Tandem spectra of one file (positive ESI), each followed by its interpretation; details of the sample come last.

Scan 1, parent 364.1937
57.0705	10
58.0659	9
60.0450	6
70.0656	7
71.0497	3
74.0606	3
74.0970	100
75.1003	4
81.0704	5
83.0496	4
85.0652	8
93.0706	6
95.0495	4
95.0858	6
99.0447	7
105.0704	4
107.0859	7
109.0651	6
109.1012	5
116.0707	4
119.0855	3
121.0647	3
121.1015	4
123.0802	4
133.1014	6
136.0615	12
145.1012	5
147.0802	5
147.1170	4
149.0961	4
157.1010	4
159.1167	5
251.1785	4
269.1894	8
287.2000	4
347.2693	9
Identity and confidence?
Low-mass fragments fit 147.0802 C10H11O+, 109.0651 C7H9O+, 107.0859 C8H11+, 95.0858 C7H11+, 85.0652 C5H9O+, 81.0704 C6H9+, 70.0656 C4H8N+. Formula: undetermined. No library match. Elutes at 3.2 min.

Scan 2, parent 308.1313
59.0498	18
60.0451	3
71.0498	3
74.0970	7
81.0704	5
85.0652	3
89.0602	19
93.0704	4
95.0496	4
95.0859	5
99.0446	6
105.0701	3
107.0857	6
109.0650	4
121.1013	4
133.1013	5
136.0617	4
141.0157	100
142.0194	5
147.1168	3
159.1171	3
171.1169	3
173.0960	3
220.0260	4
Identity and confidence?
Low-mass fragments fit 107.0857 C8H11+, 99.0446 C5H7O2+, 89.0602 C4H9O2+, 74.0970 C4H12N+. Often a marker: 89.0602 (polyethylene glycol unit); isomers are possible. Formula: undetermined. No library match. Elutes at 3.3 min.

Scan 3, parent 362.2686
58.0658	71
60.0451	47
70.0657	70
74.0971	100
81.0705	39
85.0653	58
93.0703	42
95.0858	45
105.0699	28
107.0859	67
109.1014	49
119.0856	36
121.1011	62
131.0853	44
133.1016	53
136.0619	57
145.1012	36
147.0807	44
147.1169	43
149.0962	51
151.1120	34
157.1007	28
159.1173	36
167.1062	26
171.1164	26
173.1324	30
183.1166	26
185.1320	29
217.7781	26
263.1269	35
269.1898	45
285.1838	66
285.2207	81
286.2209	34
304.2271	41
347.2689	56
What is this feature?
Low-mass fragments fit 151.1120 C10H15O+, 149.0962 C10H13O+, 119.0856 C9H11+, 109.1014 C8H13+, 107.0859 C8H11+, 105.0699 C8H9+, 95.0858 C7H11+, 93.0703 C7H9+, 85.0653 C5H9O+. Formula: undetermined. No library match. Elutes at 3.2 min.

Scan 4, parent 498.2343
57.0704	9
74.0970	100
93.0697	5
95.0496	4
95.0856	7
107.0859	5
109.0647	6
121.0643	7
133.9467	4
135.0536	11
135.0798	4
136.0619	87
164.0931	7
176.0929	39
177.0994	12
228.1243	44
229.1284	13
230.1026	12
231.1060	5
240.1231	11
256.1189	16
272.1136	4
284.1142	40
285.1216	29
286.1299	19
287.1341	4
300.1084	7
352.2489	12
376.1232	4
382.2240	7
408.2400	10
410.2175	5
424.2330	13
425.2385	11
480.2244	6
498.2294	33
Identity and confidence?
Low-mass fragments fit 164.0931 C7H10N5+, 109.0647 C7H9O+, 95.0856 C7H11+, 57.0704 C4H9+. Formula: undetermined. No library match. Elutes at 3.3 min.

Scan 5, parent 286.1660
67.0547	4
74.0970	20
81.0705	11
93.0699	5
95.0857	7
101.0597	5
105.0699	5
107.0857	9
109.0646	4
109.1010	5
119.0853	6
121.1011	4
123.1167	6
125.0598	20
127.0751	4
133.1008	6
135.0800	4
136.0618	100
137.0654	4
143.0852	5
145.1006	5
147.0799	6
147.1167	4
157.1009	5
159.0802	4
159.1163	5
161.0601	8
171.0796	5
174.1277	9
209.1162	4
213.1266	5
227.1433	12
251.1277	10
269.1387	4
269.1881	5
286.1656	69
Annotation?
Low-mass fragments fit 125.0598 C7H9O2+, 119.0853 C9H11+, 107.0857 C8H11+, 105.0699 C8H9+, 95.0857 C7H11+, 93.0699 C7H9+, 74.0970 C4H12N+. Formula: undetermined. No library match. Elutes at 3.1 min.

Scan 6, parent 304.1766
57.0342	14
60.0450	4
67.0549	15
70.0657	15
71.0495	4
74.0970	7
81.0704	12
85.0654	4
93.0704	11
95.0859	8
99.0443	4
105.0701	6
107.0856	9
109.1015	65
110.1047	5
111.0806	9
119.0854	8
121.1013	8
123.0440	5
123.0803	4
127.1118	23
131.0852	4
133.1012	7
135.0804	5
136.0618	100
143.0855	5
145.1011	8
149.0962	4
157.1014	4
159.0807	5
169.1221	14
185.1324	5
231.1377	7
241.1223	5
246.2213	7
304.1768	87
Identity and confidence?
Low-mass fragments fit 169.1221 C10H17O2+, 127.1118 C8H15O+, 119.0854 C9H11+, 111.0806 C7H11O+, 109.1015 C8H13+, 107.0856 C8H11+, 105.0701 C8H9+, 95.0859 C7H11+, 93.0704 C7H9+, 81.0704 C6H9+, 74.0970 C4H12N+. Formula: undetermined. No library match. Elutes at 3.1 min.

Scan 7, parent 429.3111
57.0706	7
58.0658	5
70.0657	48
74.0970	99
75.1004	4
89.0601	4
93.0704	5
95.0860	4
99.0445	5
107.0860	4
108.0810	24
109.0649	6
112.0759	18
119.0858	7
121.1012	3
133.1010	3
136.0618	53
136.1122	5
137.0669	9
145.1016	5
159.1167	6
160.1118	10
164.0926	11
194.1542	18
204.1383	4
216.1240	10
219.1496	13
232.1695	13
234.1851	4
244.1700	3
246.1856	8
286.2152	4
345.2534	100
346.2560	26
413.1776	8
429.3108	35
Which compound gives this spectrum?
Low-mass fragments fit 119.0858 C9H11+, 112.0759 C6H10NO+, 109.0649 C7H9O+, 108.0810 C7H10N+, 93.0704 C7H9+, 74.0970 C4H12N+. Formula: undetermined. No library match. Elutes at 3.2 min.

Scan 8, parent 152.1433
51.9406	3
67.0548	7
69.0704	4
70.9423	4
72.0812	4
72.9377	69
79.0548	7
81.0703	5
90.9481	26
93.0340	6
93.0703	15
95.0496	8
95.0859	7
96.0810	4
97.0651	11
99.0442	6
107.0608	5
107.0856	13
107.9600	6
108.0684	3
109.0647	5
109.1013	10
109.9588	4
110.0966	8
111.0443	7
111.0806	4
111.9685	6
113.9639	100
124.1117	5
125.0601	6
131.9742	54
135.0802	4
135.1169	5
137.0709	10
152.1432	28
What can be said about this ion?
Best ion formula, uncertain: C10H18N+. Some main peaks are unassigned, so the spectrum may be mixed. Elutes at 3.0 min.

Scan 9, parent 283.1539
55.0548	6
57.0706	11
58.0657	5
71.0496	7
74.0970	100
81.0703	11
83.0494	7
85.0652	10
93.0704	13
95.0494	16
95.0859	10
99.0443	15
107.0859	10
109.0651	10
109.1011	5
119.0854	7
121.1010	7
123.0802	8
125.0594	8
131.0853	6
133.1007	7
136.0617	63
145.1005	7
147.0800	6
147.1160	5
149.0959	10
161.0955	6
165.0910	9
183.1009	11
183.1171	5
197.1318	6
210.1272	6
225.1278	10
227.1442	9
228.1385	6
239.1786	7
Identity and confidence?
Likely formula C15H22O5 ([M+H]+, ion C15H23O5+). Some main peaks are unassigned, so the spectrum may be mixed. Elutes at 3.3 min.

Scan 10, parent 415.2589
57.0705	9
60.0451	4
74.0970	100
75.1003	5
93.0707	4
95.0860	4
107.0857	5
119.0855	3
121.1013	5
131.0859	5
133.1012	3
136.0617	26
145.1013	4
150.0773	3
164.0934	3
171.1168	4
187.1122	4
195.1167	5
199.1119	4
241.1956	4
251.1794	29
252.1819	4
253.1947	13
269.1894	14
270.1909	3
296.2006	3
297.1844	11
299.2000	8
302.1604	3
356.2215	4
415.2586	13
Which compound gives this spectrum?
Best ion formula, uncertain: C24H35N2O4+. Elutes at 3.1 min.
Peak formulas, by exact mass: 57.0705 C4H9+; 74.0970 C4H12N+; 95.0860 C7H11+; 107.0857 C8H11+; 195.1167 C15H15+; 199.1119 C14H15O+; 251.1794 C19H23+; 253.1947 C19H25+; 269.1894 C19H25O+; 297.1844 C20H25O2+; 299.2000 C20H27O2+; 415.2586 C24H35N2O4+ (precursor)

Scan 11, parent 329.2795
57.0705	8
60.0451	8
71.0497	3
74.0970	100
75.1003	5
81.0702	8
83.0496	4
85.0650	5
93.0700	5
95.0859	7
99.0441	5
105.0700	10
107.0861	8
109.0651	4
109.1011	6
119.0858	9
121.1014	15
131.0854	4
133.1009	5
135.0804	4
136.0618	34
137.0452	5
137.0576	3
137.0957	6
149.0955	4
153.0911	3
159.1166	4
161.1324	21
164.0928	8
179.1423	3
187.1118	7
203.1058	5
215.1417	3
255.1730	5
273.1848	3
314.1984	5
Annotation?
Low-mass fragments fit 119.0858 C9H11+, 109.1011 C8H13+, 107.0861 C8H11+, 105.0700 C8H9+, 99.0441 C5H7O2+, 95.0859 C7H11+, 93.0700 C7H9+, 81.0702 C6H9+. Formula: undetermined. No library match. Elutes at 3.1 min.

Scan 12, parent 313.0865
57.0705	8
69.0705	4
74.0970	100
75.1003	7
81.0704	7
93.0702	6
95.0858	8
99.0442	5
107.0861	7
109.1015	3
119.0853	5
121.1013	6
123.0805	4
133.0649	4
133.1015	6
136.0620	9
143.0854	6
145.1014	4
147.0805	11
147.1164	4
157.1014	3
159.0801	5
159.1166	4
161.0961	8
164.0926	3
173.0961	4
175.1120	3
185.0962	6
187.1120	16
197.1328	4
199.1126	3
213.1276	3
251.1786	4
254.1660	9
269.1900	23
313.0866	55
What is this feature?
Low-mass fragments fit 143.0854 C11H11+, 107.0861 C8H11+, 95.0858 C7H11+, 93.0702 C7H9+, 81.0704 C6H9+, 74.0970 C4H12N+. Candidate ion formulas, none certain: C15H19Cl2N2O+ (score 0.36, explains 68%). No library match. Elutes at 3.3 min.

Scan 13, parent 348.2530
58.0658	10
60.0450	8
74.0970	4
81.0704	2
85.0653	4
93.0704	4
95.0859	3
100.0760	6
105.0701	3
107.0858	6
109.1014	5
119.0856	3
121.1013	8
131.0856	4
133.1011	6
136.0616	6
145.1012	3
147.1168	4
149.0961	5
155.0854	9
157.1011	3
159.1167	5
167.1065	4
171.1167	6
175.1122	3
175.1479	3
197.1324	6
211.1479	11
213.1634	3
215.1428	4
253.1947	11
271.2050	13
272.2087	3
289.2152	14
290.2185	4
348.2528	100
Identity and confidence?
Composition C21H34NO3+; not identified further. Elutes at 3.3 min.
Peak formulas, by exact mass: 58.0658 C3H8N+; 60.0450 C2H6NO+; 74.0970 C4H12N+; 81.0704 C6H9+; 85.0653 C5H9O+; 93.0704 C7H9+; 95.0859 C7H11+; 100.0760 C5H10NO+; 105.0701 C8H9+; 107.0858 C8H11+; 109.1014 C8H13+; 119.0856 C9H11+; 149.0961 C10H13O+; 155.0854 C12H11+; 167.1065 C10H15O2+; 175.1122 C12H15O+; 175.1479 C13H19+; 213.1634 C16H21+; 215.1428 C15H19O+; 253.1947 C19H25+; 271.2050 C19H27O+; 348.2528 C21H34NO3+ (precursor)

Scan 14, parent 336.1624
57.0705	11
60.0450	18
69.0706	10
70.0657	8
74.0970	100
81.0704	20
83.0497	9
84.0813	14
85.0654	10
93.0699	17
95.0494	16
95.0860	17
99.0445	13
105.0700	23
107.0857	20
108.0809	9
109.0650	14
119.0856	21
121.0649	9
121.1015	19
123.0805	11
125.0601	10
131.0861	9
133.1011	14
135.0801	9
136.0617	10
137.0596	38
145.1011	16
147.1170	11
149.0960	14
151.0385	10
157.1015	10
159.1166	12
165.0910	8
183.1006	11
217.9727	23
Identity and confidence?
Candidate ion formulas, none certain: C18H26NO3S+ (score 0.86, explains 90%). If right, neutral C18H25NO3S, [M+H]+. Assuming C18H26NO3S+: fragments: 165.0910 C10H13O2+, 151.0385 C8H7O3+, 149.0960 C10H13O+, 137.0596 C8H9O2+, 135.0801 C9H11O+, 125.0601 C7H9O2+, 123.0805 C8H11O+, 121.0649 C8H9O+, 119.0856 C9H11+, 109.0650 C7H9O+, 108.0809 C7H10N+, 107.0857 C8H11+, 105.0700 C8H9+, 99.0445 C5H7O2+, 95.0860 C7H11+, 95.0494 C6H7O+, 93.0699 C7H9+, 85.0654 C5H9O+, 84.0813 C5H10N+, 83.0497 C5H7O+, 81.0704 C6H9+, 74.0970 C4H12N+, 70.0657 C4H8N+, 69.0706 C5H9+, 60.0450 C2H6NO+, 57.0705 C4H9+. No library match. Elutes at 3.3 min.

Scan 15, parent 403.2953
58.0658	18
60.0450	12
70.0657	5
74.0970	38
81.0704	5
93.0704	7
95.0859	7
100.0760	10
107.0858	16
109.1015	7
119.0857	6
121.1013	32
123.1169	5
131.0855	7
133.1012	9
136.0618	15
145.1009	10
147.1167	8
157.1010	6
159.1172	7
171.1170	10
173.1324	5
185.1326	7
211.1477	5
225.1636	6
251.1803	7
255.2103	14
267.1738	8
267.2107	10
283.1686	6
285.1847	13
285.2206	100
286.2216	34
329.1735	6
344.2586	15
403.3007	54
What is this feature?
Low-mass fragments fit 119.0857 C9H11+, 109.1015 C8H13+, 107.0858 C8H11+, 100.0760 C5H10NO+, 95.0859 C7H11+, 93.0704 C7H9+, 81.0704 C6H9+, 70.0657 C4H8N+. Formula: undetermined. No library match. Elutes at 3.2 min.

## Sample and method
Source given for the study: environmental samples
Mass spectrometer: Q Exactive HF
Preparation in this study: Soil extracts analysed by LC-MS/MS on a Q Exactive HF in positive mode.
Method: positive mode LC-MS/MS, Q Exactive HF
Material: forest soil
Setting: forest
Study: Tuebingen Forest Soil Meta-Metabolome
MassIVE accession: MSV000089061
